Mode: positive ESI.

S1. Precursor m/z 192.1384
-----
- 65.9512, 397
- 105.0701, 475 [C8H9+]
- 130.9493, 391
- 133.0649, 922 [C9H9O+]
- 148.1118, 861 [C10H14N+]
- 192.1380, 9999 [precursor]
-----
Likely formula C12H17NO ([M+H]+, ion C12H18NO+). Elutes at 49 s.
Ranked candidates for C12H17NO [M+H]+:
schleiferon A, CC(=O)C(C)NCCc1ccccc1: 10%
1-[ethyl(methyl)amino]-1-phenylpropan-2-one, CCN(C)C(C(C)=O)c1ccccc1 (in silico): 6%
not listed: 84%

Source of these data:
Source given for the study: environmental samples
Instrument: Q Exactive
Preparation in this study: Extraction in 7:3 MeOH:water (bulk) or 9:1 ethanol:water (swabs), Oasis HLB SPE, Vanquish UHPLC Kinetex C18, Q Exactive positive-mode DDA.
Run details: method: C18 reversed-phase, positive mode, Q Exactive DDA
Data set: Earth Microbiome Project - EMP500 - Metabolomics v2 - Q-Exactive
